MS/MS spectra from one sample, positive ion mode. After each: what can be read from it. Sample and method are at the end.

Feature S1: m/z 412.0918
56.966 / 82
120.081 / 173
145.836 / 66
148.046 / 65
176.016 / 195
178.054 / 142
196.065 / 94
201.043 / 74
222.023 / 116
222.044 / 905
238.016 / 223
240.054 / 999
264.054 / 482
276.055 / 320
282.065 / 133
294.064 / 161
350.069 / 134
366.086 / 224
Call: Precursor loses CH2O2 to 366.086. Fragments with one fitting formula: 120.081 C8H10N+. Commonly read as 120.081 (phenylalanine immonium), though other structures fit. Ranked ion formulas (unconfirmed): C14H22NO11S+ 0.32. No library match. Eluted at 0.5 min.

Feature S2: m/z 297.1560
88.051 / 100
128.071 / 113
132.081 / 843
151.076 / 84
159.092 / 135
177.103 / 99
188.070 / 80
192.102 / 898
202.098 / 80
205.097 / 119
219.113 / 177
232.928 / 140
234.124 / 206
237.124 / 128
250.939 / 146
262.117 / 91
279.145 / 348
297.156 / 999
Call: Ion formula probably C13H21N4O4+. Eluted at 0.7 min.
Peak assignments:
128.071 C6H10NO2+
132.081 C9H10N+
151.076 C9H11O2+
159.092 C10H11N2+
177.103 C10H13N2O+
188.070 C11H10NO2+
192.102 C11H14NO2+
202.098 C11H12N3O+ (loss of C2H9NO3)
205.097 C11H13N2O2+ (loss of C2H8N2O2)
219.113 C12H15N2O2+ (loss of CH6N2O2)
234.124 C12H16N3O2+ (loss of CH5NO2)
237.124 C12H17N2O3+ (loss of CH4N2O)
279.145 C13H19N4O3+ (loss of H2O)
297.156 precursor
Ranked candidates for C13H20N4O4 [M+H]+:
COC(=O)C(CCCNC(=N)N)n1c(C=O)ccc1CO (in silico) 0.15
not listed 0.85

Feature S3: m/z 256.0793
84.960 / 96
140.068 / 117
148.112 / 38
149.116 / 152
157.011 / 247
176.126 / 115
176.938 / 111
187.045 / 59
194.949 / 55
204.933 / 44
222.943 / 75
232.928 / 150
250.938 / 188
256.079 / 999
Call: Likely formula C9H15NO6 ([M+Na]+, ion C9H15NNaO6+). Eluted at 0.7 min.

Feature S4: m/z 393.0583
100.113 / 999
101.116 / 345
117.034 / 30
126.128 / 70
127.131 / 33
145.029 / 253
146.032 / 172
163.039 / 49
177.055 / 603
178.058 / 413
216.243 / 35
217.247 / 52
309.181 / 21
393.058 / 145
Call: Fragments with one fitting formula: 126.128 C8H16N+, 100.113 C6H14N+. Ranked ion formulas (unconfirmed): C17H17N2O5S2+ 0.10. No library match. Eluted at 0.7 min.

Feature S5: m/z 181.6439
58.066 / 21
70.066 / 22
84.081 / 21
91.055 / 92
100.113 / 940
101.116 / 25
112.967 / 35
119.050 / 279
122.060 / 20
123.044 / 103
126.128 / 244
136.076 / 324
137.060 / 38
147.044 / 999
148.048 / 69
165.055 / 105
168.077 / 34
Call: No confident formula. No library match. Eluted at 0.6 min.

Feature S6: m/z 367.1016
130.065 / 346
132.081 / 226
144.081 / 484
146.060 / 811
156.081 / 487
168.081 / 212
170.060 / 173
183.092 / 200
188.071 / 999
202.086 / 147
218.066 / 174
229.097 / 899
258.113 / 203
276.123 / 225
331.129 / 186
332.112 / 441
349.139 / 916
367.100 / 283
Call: Probably not a sample metabolite as such: calcium adduct ion, CaC15H23N2O4S+. Eluted at 0.7 min.

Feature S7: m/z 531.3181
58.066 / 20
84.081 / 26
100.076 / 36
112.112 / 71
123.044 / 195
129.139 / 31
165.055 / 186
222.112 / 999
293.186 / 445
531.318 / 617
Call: Likely Kukoamine A, O=C(CCc1ccc(O)c(O)c1)NCCCNCCCCNCCCNC(=O)CCc1ccc(O)c(O)c1 (C28H42N4O6, [M+H]+). Likely class: Phenols. Eluted at 0.7 min.
Peak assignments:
112.112 C7H14N+
123.044 C7H7O2+ (*Cc1ccc(O)c(O)c1)
165.055 C9H9O3+ (*C(=O)CCc1ccc(O)c(O)c1)
222.112 C12H16NO3+ (*CCCNC(=O)CCc1ccc(O)c(O)c1)
293.186 C16H25N2O3+ (*CCCCNCCCNC(=O)CCc1ccc(O)c(O)c1)
531.318 precursor
Ranked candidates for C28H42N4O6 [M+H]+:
Kukoamine A, O=C(CCc1ccc(O)c(O)c1)NCCCNCCCCNCCCNC(=O)CCc1ccc(O)c(O)c1 0.82
Kukoamine B, NCCCN(CCCCNCCCNC(=O)CCc1ccc(O)c(O)c1)C(=O)CCc1ccc(O)c(O)c1 0.14
not listed 0.04

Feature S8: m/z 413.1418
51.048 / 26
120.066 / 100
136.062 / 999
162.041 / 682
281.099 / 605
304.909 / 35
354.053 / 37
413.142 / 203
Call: Likely N6-Threonylcarbamoyladenosine, CC(O)C(NC(=O)Nc1ncnc2c1ncn2C1OC(CO)C(O)C1O)C(=O)O (C15H20N6O8, [M+H]+). Eluted at 0.8 min.
Peak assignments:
120.066 C4H10NO3+ (*NC(C(=O)O)C(C)O)
413.142 precursor
Ranked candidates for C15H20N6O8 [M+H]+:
N6-Threonylcarbamoyladenosine, CC(O)C(NC(=O)Nc1ncnc2c1ncn2C1OC(CO)C(O)C1O)C(=O)O 0.76
not listed 0.24

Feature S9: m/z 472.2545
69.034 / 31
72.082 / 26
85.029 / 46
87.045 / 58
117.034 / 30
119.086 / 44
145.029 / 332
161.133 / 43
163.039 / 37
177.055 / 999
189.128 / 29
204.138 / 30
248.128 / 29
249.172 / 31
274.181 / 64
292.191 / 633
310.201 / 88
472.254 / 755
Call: Precursor loses C6H12O6 to 292.191. Ranked ion formulas (unconfirmed): C23H38NO9+ 0.54. Under C23H38NO9+: main product ions: 310.201 C17H28NO4+, 292.191 C17H26NO3+, 274.181 C17H24NO2+, 177.055 C10H9O3+, 161.133 C12H17+, 145.029 C9H5O2+, 119.086 C9H11+, 87.045 C4H7O2+, 85.029 C4H5O2+. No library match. Eluted at 0.7 min.

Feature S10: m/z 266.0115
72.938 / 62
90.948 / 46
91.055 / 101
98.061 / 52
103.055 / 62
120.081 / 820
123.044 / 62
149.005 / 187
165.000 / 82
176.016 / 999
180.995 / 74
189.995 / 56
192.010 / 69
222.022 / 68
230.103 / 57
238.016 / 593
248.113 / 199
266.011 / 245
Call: Probably not a sample metabolite as such: iron adduct ion, FeC10H12NO4+. Eluted at 0.6 min.

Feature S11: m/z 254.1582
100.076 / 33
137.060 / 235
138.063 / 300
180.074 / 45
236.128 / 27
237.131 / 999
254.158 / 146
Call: The ion is C13H21N2O3+. What was isolated is the M+1 isotope of that ion. Eluted at 0.7 min.

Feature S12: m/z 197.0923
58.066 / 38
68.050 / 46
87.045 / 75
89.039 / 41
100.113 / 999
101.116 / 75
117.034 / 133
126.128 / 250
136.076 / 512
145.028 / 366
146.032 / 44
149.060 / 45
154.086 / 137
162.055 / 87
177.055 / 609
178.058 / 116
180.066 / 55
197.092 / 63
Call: The ion is C9H13N2O3+. This scan alone may not settle the call. Some main peaks are unassigned, so the spectrum may be mixed. Eluted at 0.7 min.

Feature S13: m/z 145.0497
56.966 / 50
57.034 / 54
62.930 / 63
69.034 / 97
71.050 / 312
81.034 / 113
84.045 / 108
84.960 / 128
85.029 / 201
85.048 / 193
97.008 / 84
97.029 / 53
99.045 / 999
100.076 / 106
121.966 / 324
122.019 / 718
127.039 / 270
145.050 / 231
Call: Ion formula probably C6H9O4+. Eluted at 0.6 min.
Peak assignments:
57.034 C3H5O+ (loss of C3H4O3)
69.034 C4H5O+ (loss of C2H4O3)
71.050 C4H7O+ (loss of C2H2O3)
81.034 C5H5O+ (loss of CH2O2 + H2O)
85.029 C4H5O2+ (loss of C2H4O2)
97.029 C5H5O2+ (loss of CH4O2)
99.045 C5H7O2+ (loss of CH2O2)
127.039 C6H7O3+ (loss of H2O)
145.050 precursor

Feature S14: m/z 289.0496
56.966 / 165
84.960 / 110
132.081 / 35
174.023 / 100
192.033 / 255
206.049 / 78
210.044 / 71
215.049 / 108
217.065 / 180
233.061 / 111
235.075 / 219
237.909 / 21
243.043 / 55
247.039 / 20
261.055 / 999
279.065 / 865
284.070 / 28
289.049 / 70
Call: Precursor loses CO to 261.055, C2H2O3 to 215.049. No confident formula. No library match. Eluted at 0.8 min.

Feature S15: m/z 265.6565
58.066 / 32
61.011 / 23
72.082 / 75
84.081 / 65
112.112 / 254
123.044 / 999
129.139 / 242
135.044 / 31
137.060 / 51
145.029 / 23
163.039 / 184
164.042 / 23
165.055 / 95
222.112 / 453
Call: No confident formula. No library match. Eluted at 0.8 min.

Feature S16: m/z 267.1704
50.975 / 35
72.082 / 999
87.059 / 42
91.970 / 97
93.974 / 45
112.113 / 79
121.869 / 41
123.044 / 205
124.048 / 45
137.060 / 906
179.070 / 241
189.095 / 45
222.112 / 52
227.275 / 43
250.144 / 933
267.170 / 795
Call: Likely COc1cc(CCC(=O)NCCCCN)ccc1O (C14H22N2O3, [M+H]+). Eluted at 0.7 min.
Peak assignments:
72.082 C4H10N+ (*CCCCN)
112.113 C7H14N+
123.044 C7H7O2+ (*c1ccc(O)c(OC)c1)
137.060 C8H9O2+ (*Cc1ccc(O)c(OC)c1)
179.070 C10H11O3+ (*C(=O)CCc1ccc(O)c(OC)c1)
222.112 C12H16NO3+ (loss of C2H7N)
250.144 C14H20NO3+ (loss of NH3)
267.170 precursor
Ranked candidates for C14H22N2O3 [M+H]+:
COc1cc(CCC(=O)NCCCCN)ccc1O 0.76
not listed 0.24

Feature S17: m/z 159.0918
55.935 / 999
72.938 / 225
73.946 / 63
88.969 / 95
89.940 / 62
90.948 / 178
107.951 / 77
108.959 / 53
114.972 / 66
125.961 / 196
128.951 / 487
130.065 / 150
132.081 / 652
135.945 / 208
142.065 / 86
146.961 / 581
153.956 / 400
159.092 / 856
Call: Reads as inorganic or metal-containing ion. Eluted at 0.8 min.

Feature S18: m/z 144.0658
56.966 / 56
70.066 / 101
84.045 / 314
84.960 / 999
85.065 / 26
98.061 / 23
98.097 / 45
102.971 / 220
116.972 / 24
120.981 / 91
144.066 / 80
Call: Ion formula probably C6H10NO3+. Another ion of the same compound would help confirm this. Some main peaks are unassigned, so the spectrum may be mixed. Eluted at 0.8 min.

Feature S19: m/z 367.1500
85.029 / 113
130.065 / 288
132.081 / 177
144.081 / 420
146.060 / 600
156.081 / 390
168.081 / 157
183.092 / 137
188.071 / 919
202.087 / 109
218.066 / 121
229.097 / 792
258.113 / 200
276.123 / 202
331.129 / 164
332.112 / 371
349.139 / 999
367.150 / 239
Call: Likely 1-beta-D-Glucopyranosyl-L-tryptophan, NC(Cc1cn(C2OC(CO)C(O)C(O)C2O)c2ccccc12)C(=O)O or a close isomer (C17H22N2O7, [M+H]+). Eluted at 0.7 min.
Peak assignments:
85.029 C4H5O2+
130.065 C9H8N+
132.081 C9H10N+
144.081 C10H10N+
146.060 C9H8NO+
156.081 C11H10N+
168.081 C12H10N+
183.092 C12H11N2+
188.071 C11H10NO2+
202.087 C12H12NO2+
218.066 C8H12NO6+
229.097 C13H13N2O2+
258.113 C15H16NO3+
276.123 C15H18NO4+ (loss of C2H5NO3)
331.129 C17H19N2O5+ (loss of 2 H2O)
332.112 C17H18NO6+ (loss of H2O + NH3)
349.139 C17H21N2O6+ (loss of H2O)
367.150 precursor
Ranked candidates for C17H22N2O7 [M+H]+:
Tryptophan 2-C-mannoside, NC(Cc1c(C2OC(CO)C(O)C(O)C2O)[nH]c2ccccc12)C(=O)O 0.30
1-beta-D-Glucopyranosyl-L-tryptophan, NC(Cc1cn(C2OC(CO)C(O)C(O)C2O)c2ccccc12)C(=O)O 0.22
O=C(O)C1Cc2c([nH]c3ccccc23)C(C(O)C(O)C(O)C(O)CO)N1 0.03
not listed 0.45

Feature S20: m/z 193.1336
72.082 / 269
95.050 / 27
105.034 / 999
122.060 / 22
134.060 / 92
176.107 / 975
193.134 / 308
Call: [M+H]+ of C11H16N2O; best candidate, uncertain: Aminobutyl benzamide, NCCCCNC(=O)c1ccccc1. Likely class: Benzene and substituted derivatives. Eluted at 0.8 min.
Peak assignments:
72.082 C4H10N+
105.034 C7H5O+ (loss of C4H12N2)
134.060 C8H8NO+ (loss of C3H9N)
176.107 C11H14NO+ (loss of NH3)
193.134 precursor
Ranked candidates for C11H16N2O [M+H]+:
Aminobutyl benzamide, NCCCCNC(=O)c1ccccc1 0.68
not listed 0.32

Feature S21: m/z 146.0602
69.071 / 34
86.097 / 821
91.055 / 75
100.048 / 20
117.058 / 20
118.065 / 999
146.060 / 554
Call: The ion is C9H8NO+. This scan alone may not settle the call. Eluted at 0.8 min.
Peak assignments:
91.055 C7H7+ (loss of C2HNO)
118.065 C8H8N+ (loss of CO)
146.060 precursor

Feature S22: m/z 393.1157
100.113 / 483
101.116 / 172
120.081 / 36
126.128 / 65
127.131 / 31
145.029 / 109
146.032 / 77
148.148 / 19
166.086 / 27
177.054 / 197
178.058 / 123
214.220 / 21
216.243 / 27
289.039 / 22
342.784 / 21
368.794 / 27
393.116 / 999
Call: The ion is C14H26KO10+. Another ion of the same compound would help confirm this. Eluted at 0.6 min.

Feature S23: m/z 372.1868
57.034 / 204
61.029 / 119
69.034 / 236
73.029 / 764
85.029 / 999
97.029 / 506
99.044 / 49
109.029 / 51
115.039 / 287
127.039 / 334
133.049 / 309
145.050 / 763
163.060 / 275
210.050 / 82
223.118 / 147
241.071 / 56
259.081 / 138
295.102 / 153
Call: Tentatively CCCOC1OC(COC2OCC(O)C(O)C2O)C(O)C(O)C1O or a related isomer (C14H26O10, [M+NH4]+). Likely class: Organooxygen compounds. Eluted at 0.6 min.
Peak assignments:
57.034 C3H5O+
61.029 C2H5O2+
69.034 C4H5O+
73.029 C3H5O2+
85.029 C4H5O2+
97.029 C5H5O2+
99.044 C5H7O2+
109.029 C6H5O2+
115.039 C5H7O3+
127.039 C6H7O3+
133.049 C5H9O4+
145.050 C6H9O4+
163.060 C6H11O5+
223.118 C9H19O6+
241.071 C11H13O6+
259.081 C11H15O7+
295.102 C11H19O9+ (loss of C3H11NO)
Ranked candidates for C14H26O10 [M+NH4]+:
CCCOC1OC(COC2OCC(O)C(O)C2O)C(O)C(O)C1O 0.25
CC(C)OC1OC(COC2OCC(O)C(O)C2O)C(O)C(O)C1O 0.04
not listed 0.71

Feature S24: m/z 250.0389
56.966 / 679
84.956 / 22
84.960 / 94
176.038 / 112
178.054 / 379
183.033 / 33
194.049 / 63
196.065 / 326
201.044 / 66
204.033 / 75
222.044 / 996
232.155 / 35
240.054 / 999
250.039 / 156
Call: Probably not a sample metabolite as such: calcium adduct ion, CaC10H12NO4+. Eluted at 0.5 min.

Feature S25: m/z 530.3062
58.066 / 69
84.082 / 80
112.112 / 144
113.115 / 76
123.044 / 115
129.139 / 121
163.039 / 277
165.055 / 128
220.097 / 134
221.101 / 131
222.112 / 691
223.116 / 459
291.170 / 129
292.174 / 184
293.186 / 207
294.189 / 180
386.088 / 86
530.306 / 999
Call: Likely formula C28H40N4O6 ([M+H]+, ion C28H41N4O6+). What was isolated is the M+1 isotope of that ion. Eluted at 0.8 min.

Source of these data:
Organism: Solanum tuberosum
MS platform: Orbitrap
This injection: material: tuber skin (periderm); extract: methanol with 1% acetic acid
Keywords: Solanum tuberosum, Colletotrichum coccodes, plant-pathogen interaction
